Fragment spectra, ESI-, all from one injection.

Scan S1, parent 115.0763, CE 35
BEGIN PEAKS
- 50.6531,4
- 51.8083,3
- 52.5222,4
- 53.5660,3
- 54.2797,4
- 54.3894,4
- 56.5873,3
- 57.1835,4
- 62.7576,4
- 71.0135,100 C3H3O2-
- 104.6157,4
- 104.7943,4
END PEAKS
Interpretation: Ion formula C6H11O2-; adduct and structure open. This scan alone may not settle the call. The spectrum may be mixed. Elutes at 5.4 min.

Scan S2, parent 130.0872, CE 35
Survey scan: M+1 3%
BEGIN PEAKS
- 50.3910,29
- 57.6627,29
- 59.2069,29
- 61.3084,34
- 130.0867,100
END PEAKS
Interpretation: Best ion formula, uncertain: C6H12NO2-. This scan alone may not settle the call. Much of the strong signal is not assigned to this ion. Elutes at 5.4 min.

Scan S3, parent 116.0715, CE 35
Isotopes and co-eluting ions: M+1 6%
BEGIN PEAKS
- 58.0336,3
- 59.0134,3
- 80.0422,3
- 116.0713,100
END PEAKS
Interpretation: Ion formula C5H10NO2-; adduct and structure open. This scan alone may not settle the call. Elutes at 5.4 min.

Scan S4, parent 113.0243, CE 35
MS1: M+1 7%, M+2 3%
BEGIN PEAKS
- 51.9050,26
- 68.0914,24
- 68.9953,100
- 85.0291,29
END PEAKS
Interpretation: Best ion formula, uncertain: C5H5O3-. Much of the strong signal is not assigned to this ion. Elutes at 5.5 min.

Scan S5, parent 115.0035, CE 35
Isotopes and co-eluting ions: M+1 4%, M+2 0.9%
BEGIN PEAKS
- 62.3221,8
- 71.0135,100 C3H3O2-
- 72.5940,7
- 73.1549,6
- 74.7796,6
- 76.1164,7
- 81.1245,7
- 92.6720,8
- 115.0031,13 precursor
END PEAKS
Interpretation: Ion formula C4H3O4-; adduct and structure open. Possibly formed in the source. Elutes at 5.5 min.

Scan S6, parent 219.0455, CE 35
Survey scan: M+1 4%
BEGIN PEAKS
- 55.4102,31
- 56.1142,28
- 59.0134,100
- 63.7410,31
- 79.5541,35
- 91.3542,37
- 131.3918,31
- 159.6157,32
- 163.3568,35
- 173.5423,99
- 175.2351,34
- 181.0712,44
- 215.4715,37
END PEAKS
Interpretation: Ion formula C6H14ClO6-; adduct and structure open. What was isolated is the M+2 isotope of that ion. Elutes at 5.5 min.

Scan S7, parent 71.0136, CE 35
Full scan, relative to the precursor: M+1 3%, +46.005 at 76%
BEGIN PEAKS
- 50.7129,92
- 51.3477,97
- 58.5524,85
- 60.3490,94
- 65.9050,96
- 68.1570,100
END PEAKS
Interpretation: Best ion formula, uncertain: C3H3O2-. Possibly formed in the source. Much of the strong signal is not assigned to this ion. Elutes at 5.5 min.

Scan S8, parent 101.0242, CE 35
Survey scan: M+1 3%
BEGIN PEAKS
- 50.9044,9
- 55.2338,9
- 57.0343,45 C3H5O-
- 59.0135,100 C2H3O2-
- 60.1949,8
- 69.4740,8
END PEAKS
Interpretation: Best ion formula, uncertain: C4H5O3-. Elutes at 5.5 min.

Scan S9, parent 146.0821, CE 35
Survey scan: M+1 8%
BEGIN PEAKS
- 51.0552,15
- 59.0135,100 C2H3O2-
- 140.8605,12
- 141.1877,12
- 146.0815,15 precursor
END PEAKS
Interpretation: Ion C6H12NO3-, likely [M-H]- of C6H13NO3; structure open. Elutes at 5.5 min.
Candidates for C6H13NO3 [M-H]-, with the chance of each: 0.09 4-amino-5-(hydroxymethyl)-2-methyloxolan-3-ol, CC1OC(CO)C(N)C1O; 0.05 4-amino-2-(hydroxymethyl)-5-methyloxolan-3-ol, CC1OC(CO)C(O)C1N; 0.86 other

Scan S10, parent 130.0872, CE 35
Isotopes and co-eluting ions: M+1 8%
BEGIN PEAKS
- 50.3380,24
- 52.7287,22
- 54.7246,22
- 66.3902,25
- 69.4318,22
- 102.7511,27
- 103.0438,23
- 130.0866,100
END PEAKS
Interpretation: Best ion formula, uncertain: C6H12NO2-. This scan alone may not settle the call. Much of the strong signal is not assigned to this ion. Elutes at 5.5 min.

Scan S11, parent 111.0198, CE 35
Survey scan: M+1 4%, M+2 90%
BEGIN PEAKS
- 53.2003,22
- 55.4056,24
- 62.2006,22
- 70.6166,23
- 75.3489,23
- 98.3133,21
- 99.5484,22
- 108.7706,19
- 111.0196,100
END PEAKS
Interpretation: Best ion formula, uncertain: C4H3N2O2-. This scan alone may not settle the call. Much of the strong signal is not assigned to this ion. Elutes at 5.5 min.

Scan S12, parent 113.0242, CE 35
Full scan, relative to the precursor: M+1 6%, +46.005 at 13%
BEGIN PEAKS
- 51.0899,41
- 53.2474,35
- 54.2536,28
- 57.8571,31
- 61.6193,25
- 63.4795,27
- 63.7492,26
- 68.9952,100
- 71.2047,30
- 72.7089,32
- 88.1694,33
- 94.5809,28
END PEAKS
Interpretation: Ion formula C5H5O3-; adduct and structure open. This scan alone may not settle the call. Much of the strong signal is not assigned to this ion. Elutes at 5.5 min.

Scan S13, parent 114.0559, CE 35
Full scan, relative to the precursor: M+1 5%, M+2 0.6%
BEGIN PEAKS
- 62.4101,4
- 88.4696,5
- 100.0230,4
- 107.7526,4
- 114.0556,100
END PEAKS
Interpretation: Best ion formula, uncertain: C5H8NO2-. This scan alone may not settle the call. Elutes at 5.5 min.

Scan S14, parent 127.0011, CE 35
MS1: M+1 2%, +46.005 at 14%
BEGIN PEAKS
- 50.0334,6
- 59.0135,100 C2H3O2-
- 80.0171,4
- 86.9978,5
- 98.8511,6
- 102.8757,5
END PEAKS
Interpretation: Best ion formula, uncertain: C3H4NaO4-. Another ion of the same compound would help confirm this. Elutes at 5.5 min.

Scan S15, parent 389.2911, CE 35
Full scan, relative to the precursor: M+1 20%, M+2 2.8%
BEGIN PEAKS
- 59.0135,100 C2H3O2-
- 70.9795,2
- 85.9494,2
- 92.9275,2
- 96.0917,2
- 106.1117,2
- 108.9014,4
- 110.8987,8
- 290.8613,2
- 331.8242,2
- 362.0735,2
END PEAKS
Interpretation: Best ion formula, uncertain: C21H41O6-. Elutes at 5.6 min.

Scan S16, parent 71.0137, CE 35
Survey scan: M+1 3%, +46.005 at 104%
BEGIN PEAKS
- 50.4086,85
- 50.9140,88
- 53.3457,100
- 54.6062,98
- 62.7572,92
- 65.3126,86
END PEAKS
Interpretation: Ion formula C3H3O2-; adduct and structure open. Possibly formed in the source. Much of the strong signal is not assigned to this ion. Elutes at 5.6 min.

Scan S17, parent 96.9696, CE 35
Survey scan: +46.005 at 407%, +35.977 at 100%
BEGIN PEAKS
- 51.5832,11
- 55.3616,11
- 55.5369,10
- 60.3393,10
- 60.9928,100 CHO3-
- 71.1018,11
- 94.4261,12
END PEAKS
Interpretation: Ion CH2ClO3-, likely [M-H]- of CH3ClO3; structure open. This scan alone may not settle the call. Elutes at 5.6 min.
Candidates, with the chance of each: 0.25 chloromethanetriol, OC(O)(O)Cl as [M-H]-; 0.12 Carbonic acid, O=C(O)O as [M+Cl]-; 0.63 other

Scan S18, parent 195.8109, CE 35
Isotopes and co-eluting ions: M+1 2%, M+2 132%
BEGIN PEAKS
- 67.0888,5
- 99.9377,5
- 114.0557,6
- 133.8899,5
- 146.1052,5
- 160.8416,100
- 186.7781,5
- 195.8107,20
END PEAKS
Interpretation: Reads as inorganic or metal-containing ion. Elutes at 5.6 min.

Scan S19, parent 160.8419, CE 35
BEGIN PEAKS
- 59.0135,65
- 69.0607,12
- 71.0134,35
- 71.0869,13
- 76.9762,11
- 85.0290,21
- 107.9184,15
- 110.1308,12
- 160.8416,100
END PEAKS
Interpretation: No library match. Formula: undetermined. The spectrum may be mixed. Elutes at 5.6 min.

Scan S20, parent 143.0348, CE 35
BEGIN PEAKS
- 59.0135,100 C2H3O2-
END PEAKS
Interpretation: Ion C6H7O4-, likely [M-H]- of C6H8O4; structure open. This scan alone may not settle the call. The spectrum may be mixed. Elutes at 5.6 min.

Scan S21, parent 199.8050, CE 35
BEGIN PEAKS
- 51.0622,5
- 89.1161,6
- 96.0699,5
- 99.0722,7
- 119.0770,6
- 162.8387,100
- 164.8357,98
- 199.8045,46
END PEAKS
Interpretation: Reads as inorganic or metal-containing ion. Elutes at 5.6 min.

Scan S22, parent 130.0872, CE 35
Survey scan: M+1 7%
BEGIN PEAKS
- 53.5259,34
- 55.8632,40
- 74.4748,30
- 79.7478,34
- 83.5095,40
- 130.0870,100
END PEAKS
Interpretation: Best ion formula, uncertain: C6H12NO2-. This scan alone may not settle the call. Much of the strong signal is not assigned to this ion. Elutes at 5.6 min.

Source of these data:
Sample origin: Vibrio cholerae
Acquired on: Thermo Fusion Orbitrap
Study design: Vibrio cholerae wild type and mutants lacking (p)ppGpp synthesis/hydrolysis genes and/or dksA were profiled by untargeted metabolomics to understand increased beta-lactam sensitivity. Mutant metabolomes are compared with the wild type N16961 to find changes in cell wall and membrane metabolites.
Method: hilic neg
Material: bacterial cells
Strain: N16961 background
Sample: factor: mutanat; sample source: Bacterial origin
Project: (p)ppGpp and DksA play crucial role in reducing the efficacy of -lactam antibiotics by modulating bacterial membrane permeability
